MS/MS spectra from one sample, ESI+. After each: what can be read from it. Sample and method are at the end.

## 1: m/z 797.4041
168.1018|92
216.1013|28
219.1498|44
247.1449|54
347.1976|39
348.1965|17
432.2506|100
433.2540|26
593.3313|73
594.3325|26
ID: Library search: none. No formula scored well. Retention 358 s.

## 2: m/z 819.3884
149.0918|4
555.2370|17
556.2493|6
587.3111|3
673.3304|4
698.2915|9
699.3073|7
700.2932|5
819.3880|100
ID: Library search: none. No formula scored well. Neutral losses: C6H10O4 to 673.3304. By mass alone: 149.0918 C5H13N2O3+. Retention 360 s.

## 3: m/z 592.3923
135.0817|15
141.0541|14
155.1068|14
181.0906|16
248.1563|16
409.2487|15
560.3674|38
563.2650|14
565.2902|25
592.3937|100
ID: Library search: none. No formula scored well. Neutral losses: CH4O to 560.3674. Retention 375 s.

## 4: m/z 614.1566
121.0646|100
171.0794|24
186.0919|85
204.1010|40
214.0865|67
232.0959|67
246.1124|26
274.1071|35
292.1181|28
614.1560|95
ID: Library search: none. Ranked ion formulas (unconfirmed): C22H32NO19+ (93% of fragment height). Under C22H32NO19+: fragments: 292.1181 C15H18NO5+, 274.1071 C15H16NO4+, 246.1124 C14H16NO3+, 232.0959 C13H14NO3+, 214.0865 C13H12NO2+, 204.1010 C12H14NO2+, 186.0919 C12H12NO+, 171.0794 C12H11O+, 121.0646 C8H9O+. Retention 382 s.

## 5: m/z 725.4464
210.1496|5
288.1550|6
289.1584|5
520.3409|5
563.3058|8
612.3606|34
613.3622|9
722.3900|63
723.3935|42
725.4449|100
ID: Ion formula probably C38H62N4NaO8+. Retention 387 s.

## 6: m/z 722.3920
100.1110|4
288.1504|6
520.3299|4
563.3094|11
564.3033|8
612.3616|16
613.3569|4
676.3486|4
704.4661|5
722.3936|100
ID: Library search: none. No formula scored well. Neutral losses: C2H6O to 676.3486. By mass alone: 100.1110 C6H14N+. Retention 388 s.

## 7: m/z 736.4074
210.1516|8
377.2378|3 "C16H33N4O6+"
505.3467|3 "C37H45O+"
563.3034|11
581.3141|5
651.4166|4 "C40H53N5O3+•"
736.4070|100 "C43H54N5O6+ (precursor)"
ID: Ion formula probably C43H54N5O6+. Retention 389 s.
Candidates for C43H55N5O7 [M+H-H2O]+, with the chance of each: 0.30 Vindesine, CCC1(O)CC2CN(CCc3c([nH]c4ccccc34)C(C(=O)OC)(c3cc4c(cc3OC)N(C)C3C(O)(C(N)=O)C(O)C5(CC)C=CCN6CCC43C65)C2)C1 | 0.70 something else

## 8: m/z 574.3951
121.0647|11 "C8H9O+"
147.0839|8
165.0919|9 "C10H13O2+"
233.1880|11
277.2149|10 "C18H29O2+"
440.3046|9
441.3065|11 "C21H45O9+"
471.3311|12 "C26H47O7+"
472.3402|9 "C29H46NO4+"
574.3950|100 "C30H56NO9+ (precursor)"
ID: Ion formula probably C30H56NO9+. Retention 390 s.

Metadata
Species: Cyanobacteria
MS platform: maXis
Dataset: Cyanobacteria Plate 32 33 34
Keywords: cyanobacterial extracts
